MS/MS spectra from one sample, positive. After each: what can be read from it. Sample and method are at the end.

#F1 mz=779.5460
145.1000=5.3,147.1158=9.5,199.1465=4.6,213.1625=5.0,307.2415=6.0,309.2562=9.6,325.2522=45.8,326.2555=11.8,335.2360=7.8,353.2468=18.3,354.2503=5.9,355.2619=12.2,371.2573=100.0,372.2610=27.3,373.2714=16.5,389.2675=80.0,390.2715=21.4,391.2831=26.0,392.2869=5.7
Small ions: 147.1158 C11H15+, 145.1000 C11H13+. RT 5.1 min.

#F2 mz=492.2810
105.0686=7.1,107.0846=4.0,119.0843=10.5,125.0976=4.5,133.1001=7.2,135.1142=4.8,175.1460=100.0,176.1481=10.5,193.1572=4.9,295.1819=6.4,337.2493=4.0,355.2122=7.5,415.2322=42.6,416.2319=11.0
Likely formula C23H38O10 ([M+NH4]+, ion C23H42NO10+). RT 5.4 min.
Fragment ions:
- m/z 105.0686 C8H9+
- m/z 107.0846 C8H11+
- m/z 119.0843 C9H11+
- m/z 133.1001 C10H13+
- m/z 175.1460 C13H19+
- m/z 193.1572 C13H21O+
Possible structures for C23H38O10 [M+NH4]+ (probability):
- 0.09 (4,6,7,9-tetraacetyloxy-5-propyldecan-2-yl) acetate, CCCC(C(CC(C)OC(C)=O)OC(C)=O)C(OC(C)=O)C(CC(C)OC(C)=O)OC(C)=O
- 0.05 CCCC(CC(CC(CC(CC(C)OC(C)=O)OC(C)=O)OC(C)=O)OC(C)=O)OC(C)=O (in silico)
- 0.86 something else

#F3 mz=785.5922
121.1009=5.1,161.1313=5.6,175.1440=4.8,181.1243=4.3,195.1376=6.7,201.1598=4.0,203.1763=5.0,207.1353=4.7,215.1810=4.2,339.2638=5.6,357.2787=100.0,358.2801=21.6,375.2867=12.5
The ion is C48H81O8+. This scan alone may not settle the call. RT 4.8 min.

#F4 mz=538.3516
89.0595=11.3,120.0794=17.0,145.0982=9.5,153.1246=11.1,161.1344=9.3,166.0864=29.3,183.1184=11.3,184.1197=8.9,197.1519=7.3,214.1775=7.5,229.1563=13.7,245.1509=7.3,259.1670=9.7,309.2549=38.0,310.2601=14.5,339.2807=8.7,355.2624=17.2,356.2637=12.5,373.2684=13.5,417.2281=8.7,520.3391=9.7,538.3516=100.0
The ion is C33H48NO5+. This scan alone may not settle the call. RT 5.3 min.

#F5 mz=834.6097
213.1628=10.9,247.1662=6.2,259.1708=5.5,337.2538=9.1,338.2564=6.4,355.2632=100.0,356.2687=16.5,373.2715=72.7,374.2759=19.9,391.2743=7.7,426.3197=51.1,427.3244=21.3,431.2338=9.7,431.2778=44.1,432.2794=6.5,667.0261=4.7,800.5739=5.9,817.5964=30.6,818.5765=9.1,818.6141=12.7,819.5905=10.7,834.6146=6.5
The ion is C48H84NO10+. Likely class: Steroids and steroid derivatives. RT 4.6 min.
Fragment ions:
- m/z 213.1628 C16H21+
- m/z 247.1662 C16H23O2+
- m/z 337.2538 C17H37O6+
- m/z 373.2715 C24H37O3+
- m/z 426.3197 C24H44NO5+
- m/z 431.2338 C32H31O+
- m/z 431.2778 C26H39O5+
- m/z 817.5964 C48H83NO9+•
- m/z 818.5765 C47H80NO10+ loss of CH4

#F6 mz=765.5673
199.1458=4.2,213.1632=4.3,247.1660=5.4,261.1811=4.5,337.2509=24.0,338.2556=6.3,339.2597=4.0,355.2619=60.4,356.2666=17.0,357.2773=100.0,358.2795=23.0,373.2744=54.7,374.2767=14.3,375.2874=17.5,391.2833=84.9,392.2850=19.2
Tentative composition C48H77O7+. RT 5.0 min.
Fragment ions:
- m/z 199.1458 C15H19+
- m/z 213.1632 C16H21+
- m/z 247.1660 C16H23O2+
- m/z 337.2509 C24H33O+
- m/z 355.2619 C24H35O2+
- m/z 357.2773 C24H37O2+
- m/z 375.2874 C24H39O3+
- m/z 391.2833 C24H39O4+

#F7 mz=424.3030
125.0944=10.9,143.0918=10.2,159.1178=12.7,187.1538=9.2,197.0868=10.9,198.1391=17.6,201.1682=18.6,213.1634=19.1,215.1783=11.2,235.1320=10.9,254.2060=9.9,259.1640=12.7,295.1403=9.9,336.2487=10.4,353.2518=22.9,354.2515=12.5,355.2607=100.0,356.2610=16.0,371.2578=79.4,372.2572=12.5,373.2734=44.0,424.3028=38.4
Tentative composition C24H42NO5+. RT 4.6 min.

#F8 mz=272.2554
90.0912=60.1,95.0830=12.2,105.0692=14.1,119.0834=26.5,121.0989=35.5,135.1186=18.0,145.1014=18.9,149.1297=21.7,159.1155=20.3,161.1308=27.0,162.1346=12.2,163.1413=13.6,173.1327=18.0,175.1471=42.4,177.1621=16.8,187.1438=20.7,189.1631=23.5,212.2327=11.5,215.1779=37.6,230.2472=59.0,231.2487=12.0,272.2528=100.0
Neutral losses: C2H4O2 to 212.2327. RT 5.9 min.

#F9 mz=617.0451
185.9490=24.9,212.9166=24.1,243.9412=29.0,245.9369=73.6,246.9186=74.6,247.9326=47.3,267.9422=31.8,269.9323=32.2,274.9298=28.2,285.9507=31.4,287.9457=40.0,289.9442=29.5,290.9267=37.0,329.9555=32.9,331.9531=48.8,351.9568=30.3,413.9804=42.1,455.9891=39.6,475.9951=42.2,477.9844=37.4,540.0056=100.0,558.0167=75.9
Reads as inorganic or metal-containing ion. RT 4.6 min.

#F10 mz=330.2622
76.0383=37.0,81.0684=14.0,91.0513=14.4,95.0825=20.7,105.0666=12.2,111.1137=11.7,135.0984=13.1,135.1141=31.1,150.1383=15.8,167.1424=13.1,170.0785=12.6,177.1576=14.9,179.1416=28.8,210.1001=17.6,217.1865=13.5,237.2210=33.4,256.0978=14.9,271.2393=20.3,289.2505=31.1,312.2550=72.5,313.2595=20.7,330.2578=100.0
The ion is C18H36NO4+. RT 6.0 min.

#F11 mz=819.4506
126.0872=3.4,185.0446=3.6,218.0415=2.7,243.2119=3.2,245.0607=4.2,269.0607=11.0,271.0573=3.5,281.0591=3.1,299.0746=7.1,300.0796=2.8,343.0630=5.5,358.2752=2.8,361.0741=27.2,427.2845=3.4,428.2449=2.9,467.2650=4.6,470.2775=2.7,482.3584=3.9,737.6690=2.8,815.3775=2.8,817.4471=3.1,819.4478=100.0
Likely formula C42H68O14 ([M+Na]+, ion C42H68NaO14+). RT 4.8 min.
Fragment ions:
- m/z 245.0607 C8H14NaO7+
- m/z 269.0607 C10H14NaO7+
- m/z 299.0746 C13H15O8+
- m/z 361.0741 C14H17O11+
- m/z 427.2845 C20H43O9+
- m/z 482.3584 C28H50O6+•
- m/z 819.4478 C42H68NaO14+ (precursor)
Possible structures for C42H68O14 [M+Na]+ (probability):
- 0.39 Soyasaponin III, CC1(C)CC(O)C2(C)CCC3(C)C(=CCC4C5(C)CCC(OC6OC(C(=O)O)C(O)C(O)C6OC6OC(CO)C(O)C(O)C6O)C(C)(CO)C5CCC43C)C2C1
- 0.05 CC1(C)CC2C3=CCC4C5(C)CCC(OC6OC(C(=O)O)C(O)C(O)C6OC6OC(CO)C(O)C(O)C6O)C(C)(CO)C5CCC4(C)C3(C)CCC2(C)CC1O
- 0.56 something else

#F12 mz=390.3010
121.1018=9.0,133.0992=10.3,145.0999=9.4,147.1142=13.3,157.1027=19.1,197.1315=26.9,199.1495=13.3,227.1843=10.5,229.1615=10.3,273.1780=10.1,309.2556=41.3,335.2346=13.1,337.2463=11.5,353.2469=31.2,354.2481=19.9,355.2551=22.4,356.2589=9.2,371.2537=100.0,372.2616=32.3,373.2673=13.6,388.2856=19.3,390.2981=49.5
Tentative composition C24H40NO3+. This scan alone may not settle the call. Some main peaks are unassigned, so the spectrum may be mixed. RT 4.6 min.

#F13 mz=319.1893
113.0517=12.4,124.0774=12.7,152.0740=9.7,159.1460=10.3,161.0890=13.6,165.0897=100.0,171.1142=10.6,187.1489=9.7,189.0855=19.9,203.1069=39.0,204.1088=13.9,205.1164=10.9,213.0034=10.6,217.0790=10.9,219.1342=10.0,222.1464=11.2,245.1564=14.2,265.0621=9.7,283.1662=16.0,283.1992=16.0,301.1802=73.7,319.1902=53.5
The ion is C19H27O4+. RT 4.6 min.

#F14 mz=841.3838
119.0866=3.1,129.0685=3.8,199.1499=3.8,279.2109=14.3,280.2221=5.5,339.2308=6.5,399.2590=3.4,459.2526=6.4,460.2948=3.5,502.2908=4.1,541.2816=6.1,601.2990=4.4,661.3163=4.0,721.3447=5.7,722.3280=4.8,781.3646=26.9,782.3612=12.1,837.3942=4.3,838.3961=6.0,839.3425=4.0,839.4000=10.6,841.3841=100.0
Tentative composition C41H54N8NaO10+. This scan alone may not settle the call. RT 6.0 min.
Fragment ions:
- m/z 129.0685 C10H9+
- m/z 279.2109 C10H27N6O3+
- m/z 781.3646 C41H49N8O8+ loss of H5NaO2
- m/z 841.3841 C41H54N8NaO10+ (precursor)

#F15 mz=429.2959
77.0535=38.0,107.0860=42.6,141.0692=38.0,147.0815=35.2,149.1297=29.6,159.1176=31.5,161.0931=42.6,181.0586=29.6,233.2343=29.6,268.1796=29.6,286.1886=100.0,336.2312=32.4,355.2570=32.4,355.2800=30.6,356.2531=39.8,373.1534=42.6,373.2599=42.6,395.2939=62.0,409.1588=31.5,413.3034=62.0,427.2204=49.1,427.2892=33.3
Tentative composition C27H41O4+. This scan alone may not settle the call. RT 4.9 min.

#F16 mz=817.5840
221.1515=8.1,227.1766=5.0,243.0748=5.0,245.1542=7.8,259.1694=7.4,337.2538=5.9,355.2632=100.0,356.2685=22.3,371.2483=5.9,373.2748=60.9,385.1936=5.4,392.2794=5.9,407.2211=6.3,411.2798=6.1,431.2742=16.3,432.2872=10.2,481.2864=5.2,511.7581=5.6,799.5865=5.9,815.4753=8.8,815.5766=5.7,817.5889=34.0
Tentative composition C48H81O10+. RT 4.6 min.

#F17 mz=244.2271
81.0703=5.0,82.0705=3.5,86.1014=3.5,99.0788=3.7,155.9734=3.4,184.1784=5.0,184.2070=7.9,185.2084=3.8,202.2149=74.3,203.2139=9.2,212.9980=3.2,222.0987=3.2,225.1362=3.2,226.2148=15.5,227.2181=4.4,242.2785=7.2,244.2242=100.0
Likely formula C14H29NO2 ([M+H]+, ion C14H30NO2+). This scan alone may not settle the call. RT 5.2 min.
Fragment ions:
- m/z 81.0703 C6H9+ loss of C8H21NO2
- m/z 99.0788 C6H11O+ loss of C8H19NO
- m/z 202.2149 C12H28NO+ loss of C2H2O
- m/z 226.2148 C14H28NO+ loss of H2O
- m/z 244.2242 C14H30NO2+ (precursor)
Possible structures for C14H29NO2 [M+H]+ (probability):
- 0.31 N-lauroylethanolamine, CCCCCCCCCCCC(=O)NCCO
- 0.69 something else

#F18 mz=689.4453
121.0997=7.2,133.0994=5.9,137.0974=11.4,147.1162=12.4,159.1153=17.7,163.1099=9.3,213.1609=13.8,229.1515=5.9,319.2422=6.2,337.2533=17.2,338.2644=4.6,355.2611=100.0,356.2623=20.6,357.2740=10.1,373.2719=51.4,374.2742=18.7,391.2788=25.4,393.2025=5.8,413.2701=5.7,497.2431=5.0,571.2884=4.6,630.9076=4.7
Small ions: 159.1153 C12H15+, 147.1162 C11H15+, 133.0994 C10H13+, 121.0997 C9H13+. RT 4.9 min.

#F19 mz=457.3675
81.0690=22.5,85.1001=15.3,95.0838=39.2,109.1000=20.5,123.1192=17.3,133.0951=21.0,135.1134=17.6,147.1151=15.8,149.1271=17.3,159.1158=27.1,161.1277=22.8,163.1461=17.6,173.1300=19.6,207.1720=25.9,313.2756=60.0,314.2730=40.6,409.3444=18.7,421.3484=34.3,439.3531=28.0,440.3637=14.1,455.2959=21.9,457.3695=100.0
Neutral losses: H2O to 439.3531. Small ions: 163.1461 C12H19+, 159.1158 C12H15+, 149.1271 C6H17N2O2+, 147.1151 C11H15+, 109.1000 C8H13+, 85.1001 C6H13+, 81.0690 C6H9+. RT 5.7 min.

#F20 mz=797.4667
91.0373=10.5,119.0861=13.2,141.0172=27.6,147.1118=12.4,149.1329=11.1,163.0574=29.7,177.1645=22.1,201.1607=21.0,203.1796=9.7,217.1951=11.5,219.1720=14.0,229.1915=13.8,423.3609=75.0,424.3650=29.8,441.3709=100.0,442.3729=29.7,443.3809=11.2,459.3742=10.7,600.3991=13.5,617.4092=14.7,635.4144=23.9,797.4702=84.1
Small ions: 91.0373 C3H7O3+. RT 4.8 min.

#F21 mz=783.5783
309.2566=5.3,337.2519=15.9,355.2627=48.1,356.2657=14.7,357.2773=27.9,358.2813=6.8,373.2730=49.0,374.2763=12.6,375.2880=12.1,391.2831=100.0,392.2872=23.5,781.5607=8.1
Tentative composition C48H79O8+. RT 5.0 min.
Fragment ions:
- m/z 309.2566 C23H33+
- m/z 337.2519 C24H33O+
- m/z 355.2627 C24H35O2+
- m/z 357.2773 C24H37O2+
- m/z 373.2730 C24H37O3+
- m/z 375.2880 C24H39O3+
- m/z 391.2831 C24H39O4+
Possible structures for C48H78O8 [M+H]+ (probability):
- 0.29 CC(CCC(=O)OC1CCC2(C)C(C1)CC(O)C1C2CC(O)C2(C)C(C(C)CCC(=O)O)CCC12)C1CCC2C3CCC4CC(O)CCC4(C)C3CC(O)C12C
- 0.14 CC(CCC(=O)O)C1CCC2C3C(O)CC4CC(OC(=O)CCC(C)C5CCC6C7C(O)CC8CC(O)CCC8(C)C7CC(O)C56C)CCC4(C)C3CCC12C
- 0.04 CC(CCC(=O)OC1CCC2(C)C(C1)CC(O)C1C2CC(O)C2(C)C(C(C)CCC(=O)O)CCC12)C1CCC2C3C(O)CC4CC(O)CCC4(C)C3CCC12C
- 0.53 something else

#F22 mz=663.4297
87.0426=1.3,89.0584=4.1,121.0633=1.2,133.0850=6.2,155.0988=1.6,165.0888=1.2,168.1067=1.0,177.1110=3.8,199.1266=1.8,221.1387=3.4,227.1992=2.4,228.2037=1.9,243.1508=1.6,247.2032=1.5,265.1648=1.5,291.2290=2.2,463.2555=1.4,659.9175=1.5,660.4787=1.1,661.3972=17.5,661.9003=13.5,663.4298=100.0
Small ions: 89.0584 C4H9O2+, 87.0426 C4H7O2+. Possible markers: 89.0584 (polyethylene glycol unit). RT 6.2 min.

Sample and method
Species: Homo sapiens
Acquired on: maXis
Study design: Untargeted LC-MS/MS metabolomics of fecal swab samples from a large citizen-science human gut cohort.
Material: feces
Extract: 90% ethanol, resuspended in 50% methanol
Clinical group: unhealthy (not otherwise specified)
Study: AmericanGut3K dataset
